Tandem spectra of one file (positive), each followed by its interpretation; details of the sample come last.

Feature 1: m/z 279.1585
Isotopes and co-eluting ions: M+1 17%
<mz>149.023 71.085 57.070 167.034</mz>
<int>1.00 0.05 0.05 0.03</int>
<label>"C8H5O3+" "C5H11+" "C4H9+" ""</label>
ID: Tentatively MEHP, CCCCC(CC)COC(=O)c1ccccc1C(=O)O (C16H22O4, [M+H]+). Likely class: Benzene and substituted derivatives. (p = 0.66). Elutes at 23.5 min. Energy setting: 30.
Possible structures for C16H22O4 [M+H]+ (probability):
MEHP, CCCCC(CC)COC(=O)c1ccccc1C(=O)O 66%
Octyl hydrogen phthalate, CCCCCCCCOC(=O)c1ccccc1C(=O)O 4%
not listed 30%

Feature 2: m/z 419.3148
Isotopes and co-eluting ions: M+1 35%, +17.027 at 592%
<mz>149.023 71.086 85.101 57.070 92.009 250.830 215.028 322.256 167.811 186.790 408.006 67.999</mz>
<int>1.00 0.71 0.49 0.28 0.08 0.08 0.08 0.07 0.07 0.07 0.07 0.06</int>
<label>"C8H5O3+" "C5H11+" "C6H13+" "C4H9+" "" "" "" "" "" "" "" ""</label>
ID: C26H43O4+; most likely C26H42O4 as [M+H]+. No structure assigned. Likely class: Benzene and substituted derivatives. (p = 0.96). Elutes at 23.5 min. Energy setting: 30.
Possible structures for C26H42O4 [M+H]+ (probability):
Diisononyl phthalate, CC(C)CCCCCCOC(=O)c1ccccc1C(=O)OCCCCCCC(C)C 30%
Bis(3,5,5-trimethylhexyl) phthalate, CC(CCOC(=O)c1ccccc1C(=O)OCCC(C)CC(C)(C)C)CC(C)(C)C 5%
bis(2,4-dimethylheptyl) benzene-1,2-dicarboxylate, CCCC(C)CC(C)COC(=O)c1ccccc1C(=O)OCC(C)CC(C)CCC 3%
not listed 62%

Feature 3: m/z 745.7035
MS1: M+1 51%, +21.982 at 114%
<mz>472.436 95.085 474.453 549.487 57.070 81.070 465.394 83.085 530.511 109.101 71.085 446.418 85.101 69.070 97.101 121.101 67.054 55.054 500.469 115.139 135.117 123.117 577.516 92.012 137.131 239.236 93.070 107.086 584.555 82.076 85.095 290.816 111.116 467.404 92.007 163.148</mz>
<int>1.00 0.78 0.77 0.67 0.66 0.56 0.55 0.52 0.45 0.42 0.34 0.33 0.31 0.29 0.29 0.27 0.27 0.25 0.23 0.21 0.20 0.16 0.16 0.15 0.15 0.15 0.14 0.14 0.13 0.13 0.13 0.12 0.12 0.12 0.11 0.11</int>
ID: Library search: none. No formula scored well. Low-mass fragments fit 163.148 C12H19+, 135.117 C10H15+, 123.117 C9H15+, 121.101 C9H13+, 111.116 C8H15+, 109.101 C8H13+, 107.086 C8H11+, 97.101 C7H13+, 95.085 C7H11+, 93.070 C7H9+, 85.101 C6H13+, 83.085 C6H11+, 81.070 C6H9+, 71.085 C5H11+, 69.070 C5H9+, 67.054 C5H7+, 57.070 C4H9+, 55.054 C4H7+. Elutes at 23.5 min. Energy setting: 30.

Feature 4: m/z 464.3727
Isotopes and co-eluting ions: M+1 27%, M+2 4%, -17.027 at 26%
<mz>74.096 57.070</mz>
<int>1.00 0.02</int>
<label>"C4H12N+" ""</label>
ID: Best ion formula, uncertain: C28H50NO4+. (p = 0.78). Elutes at 23.5 min. Energy setting: 30.

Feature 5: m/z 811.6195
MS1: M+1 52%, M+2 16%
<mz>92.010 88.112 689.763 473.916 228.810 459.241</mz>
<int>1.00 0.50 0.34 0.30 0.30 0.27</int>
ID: Best ion formula, uncertain: C49H88KO6+. This ion alone may not settle the call. Some main peaks are unassigned, so the spectrum may be mixed. Elutes at 23.5 min. Energy setting: 30.

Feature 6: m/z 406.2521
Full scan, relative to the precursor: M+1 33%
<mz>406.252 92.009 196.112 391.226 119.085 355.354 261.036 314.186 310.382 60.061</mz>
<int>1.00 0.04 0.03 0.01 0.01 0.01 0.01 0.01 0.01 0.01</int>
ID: Best ion formula, uncertain: C30H32N+. A better scan would help confirm this. Elutes at 23.5 min. Energy setting: 30.

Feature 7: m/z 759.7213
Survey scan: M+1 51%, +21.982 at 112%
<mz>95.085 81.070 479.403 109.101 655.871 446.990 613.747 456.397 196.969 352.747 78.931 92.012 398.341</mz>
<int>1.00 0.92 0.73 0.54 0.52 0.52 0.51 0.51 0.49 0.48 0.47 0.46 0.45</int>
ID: Best ion formula, uncertain: C50H95O4+. Elutes at 23.5 min. Energy setting: 30.

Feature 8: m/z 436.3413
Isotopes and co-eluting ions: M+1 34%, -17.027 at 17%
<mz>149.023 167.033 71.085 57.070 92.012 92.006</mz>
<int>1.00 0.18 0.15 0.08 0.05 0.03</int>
<label>"C8H5O3+" "C8H7O4+" "C5H11+" "C4H9+" "" ""</label>
ID: C26H46NO4+; most likely C26H42O4 as [M+NH4]+. No structure assigned. Likely class: Benzene and substituted derivatives. (p = 0.93). Elutes at 23.6 min. Energy setting: 30.
Possible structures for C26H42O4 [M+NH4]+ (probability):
Dinonyl phthalate, CCCCCCCCCOC(=O)c1ccccc1C(=O)OCCCCCCCCC 11%
Octyl decyl phthalate, CCCCCCCCCCOC(=O)c1ccccc1C(=O)OCCCCCCCC 5%
1-O-heptyl 2-O-undecyl benzene-1,2-dicarboxylate, CCCCCCCCCCCOC(=O)c1ccccc1C(=O)OCCCCCCC 4%
bis(2-ethylheptyl) benzene-1,2-dicarboxylate, CCCCCC(CC)COC(=O)c1ccccc1C(=O)OCC(CC)CCCCC 3%
not listed 77%

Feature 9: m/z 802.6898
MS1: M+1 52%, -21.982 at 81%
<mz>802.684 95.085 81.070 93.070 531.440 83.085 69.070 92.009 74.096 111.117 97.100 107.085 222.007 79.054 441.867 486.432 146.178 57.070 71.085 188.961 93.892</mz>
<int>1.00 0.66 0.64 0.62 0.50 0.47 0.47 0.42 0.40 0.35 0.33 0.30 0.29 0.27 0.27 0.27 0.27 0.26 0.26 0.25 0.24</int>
<label>"C48H93NNaO6+ precursor" "C7H11+" "C6H9+" "C7H9+" "" "C6H11+" "C5H9+" "C3H3NNaO+" "C4H12N+" "C8H15+" "C7H13+" "C8H11+" "" "C6H7+" "" "" "" "C4H9+" "C5H11+" "" ""</label>
ID: Best ion formula, uncertain: C48H93NNaO6+. This ion alone may not settle the call. (p = 0.85). Elutes at 23.6 min. Energy setting: 30.

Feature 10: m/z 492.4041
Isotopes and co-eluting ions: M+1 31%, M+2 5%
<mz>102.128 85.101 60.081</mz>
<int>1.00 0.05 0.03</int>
<label>"" "C6H13+" ""</label>
ID: Best ion formula, uncertain: C30H54NO4+. (p = 0.81). Elutes at 23.6 min. Energy setting: 30.

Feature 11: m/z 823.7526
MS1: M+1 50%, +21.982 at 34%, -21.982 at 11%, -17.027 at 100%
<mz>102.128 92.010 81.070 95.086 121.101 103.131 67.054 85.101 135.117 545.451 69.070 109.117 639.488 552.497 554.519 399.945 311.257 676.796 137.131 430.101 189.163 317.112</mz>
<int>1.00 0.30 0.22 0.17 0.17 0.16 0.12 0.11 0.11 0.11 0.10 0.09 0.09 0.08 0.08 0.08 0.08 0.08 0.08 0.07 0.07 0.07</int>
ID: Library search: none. No formula scored well. Low-mass fragments fit 135.117 C10H15+, 121.101 C9H13+, 102.128 C6H16N+, 95.086 C7H11+, 85.101 C6H13+, 81.070 C6H9+, 69.070 C5H9+, 67.054 C5H7+. Elutes at 23.6 min. Energy setting: 30.

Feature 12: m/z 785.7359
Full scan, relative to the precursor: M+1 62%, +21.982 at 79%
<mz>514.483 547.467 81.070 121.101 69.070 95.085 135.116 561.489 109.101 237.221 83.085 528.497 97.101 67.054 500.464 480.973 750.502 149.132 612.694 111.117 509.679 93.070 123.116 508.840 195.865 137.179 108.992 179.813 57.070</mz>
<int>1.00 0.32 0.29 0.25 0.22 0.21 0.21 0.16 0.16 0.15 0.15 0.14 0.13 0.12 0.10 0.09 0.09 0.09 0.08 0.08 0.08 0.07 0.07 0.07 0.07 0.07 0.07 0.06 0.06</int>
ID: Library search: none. No formula scored well. Low-mass fragments fit 149.132 C11H17+, 135.116 C10H15+, 123.116 C9H15+, 121.101 C9H13+, 111.117 C8H15+, 109.101 C8H13+, 97.101 C7H13+, 95.085 C7H11+, 93.070 C7H9+, 83.085 C6H11+, 81.070 C6H9+, 69.070 C5H9+, 67.054 C5H7+, 57.070 C4H9+. Elutes at 23.6 min. Energy setting: 30.

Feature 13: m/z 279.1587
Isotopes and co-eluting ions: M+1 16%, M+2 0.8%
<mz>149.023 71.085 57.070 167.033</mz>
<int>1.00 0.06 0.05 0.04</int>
<label>"C8H5O3+" "C5H11+" "C4H9+" ""</label>
ID: Tentatively MEHP, CCCCC(CC)COC(=O)c1ccccc1C(=O)O (C16H22O4, [M+H]+). Likely class: Benzene and substituted derivatives. (p = 0.66). Elutes at 23.6 min. Energy setting: 30.
Possible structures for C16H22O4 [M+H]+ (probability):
MEHP, CCCCC(CC)COC(=O)c1ccccc1C(=O)O 66%
Octyl hydrogen phthalate, CCCCCCCCOC(=O)c1ccccc1C(=O)O 4%
not listed 30%

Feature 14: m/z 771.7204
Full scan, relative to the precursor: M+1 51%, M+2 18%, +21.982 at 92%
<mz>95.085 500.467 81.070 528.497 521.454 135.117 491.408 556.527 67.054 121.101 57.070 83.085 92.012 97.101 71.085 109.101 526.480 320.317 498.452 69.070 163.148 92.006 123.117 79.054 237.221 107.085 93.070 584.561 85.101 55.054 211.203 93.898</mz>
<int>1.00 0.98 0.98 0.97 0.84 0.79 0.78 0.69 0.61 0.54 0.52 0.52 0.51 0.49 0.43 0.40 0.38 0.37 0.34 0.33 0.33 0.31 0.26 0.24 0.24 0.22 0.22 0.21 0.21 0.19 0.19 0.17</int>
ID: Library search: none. No formula scored well. Low-mass fragments fit 163.148 C12H19+, 135.117 C10H15+, 123.117 C9H15+, 121.101 C9H13+, 109.101 C8H13+, 107.085 C8H11+, 97.101 C7H13+, 95.085 C7H11+, 93.070 C7H9+, 85.101 C6H13+, 83.085 C6H11+, 81.070 C6H9+, 79.054 C6H7+, 71.085 C5H11+, 69.070 C5H9+, 67.054 C5H7+, 57.070 C4H9+, 55.054 C4H7+. Elutes at 23.6 min. Energy setting: 30.

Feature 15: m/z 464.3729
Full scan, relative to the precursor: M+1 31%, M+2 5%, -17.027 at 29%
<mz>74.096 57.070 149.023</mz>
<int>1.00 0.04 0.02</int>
<label>"C4H12N+" "" ""</label>
ID: Best ion formula, uncertain: C28H50NO4+. (p = 0.78). Elutes at 23.6 min. Energy setting: 30.

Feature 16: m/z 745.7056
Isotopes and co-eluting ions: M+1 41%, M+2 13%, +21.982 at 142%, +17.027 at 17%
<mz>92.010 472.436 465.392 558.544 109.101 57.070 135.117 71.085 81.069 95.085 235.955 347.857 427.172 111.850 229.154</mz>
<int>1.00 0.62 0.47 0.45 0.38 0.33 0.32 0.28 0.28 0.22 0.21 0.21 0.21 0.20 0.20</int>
<label>"" "" "C29H53O4+" "" "C8H13+" "C4H9+" "C10H15+" "C5H11+" "C6H9+" "C7H11+" "" "" "" "" ""</label>
ID: Best ion formula, uncertain: C49H93O4+. Elutes at 23.6 min. Energy setting: 30.

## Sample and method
Source: Mus musculus
Mass spectrometer: Thermo Q Exactive Orbitrap
Time: 96 h
Material: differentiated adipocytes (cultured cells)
Cobalamin: 500 nM
Strain: 3T3-L1
Genotype: Bckdha knockout
Treatment: iso-FA 16:0[D7] tracer
Dose: 100 uM
Title: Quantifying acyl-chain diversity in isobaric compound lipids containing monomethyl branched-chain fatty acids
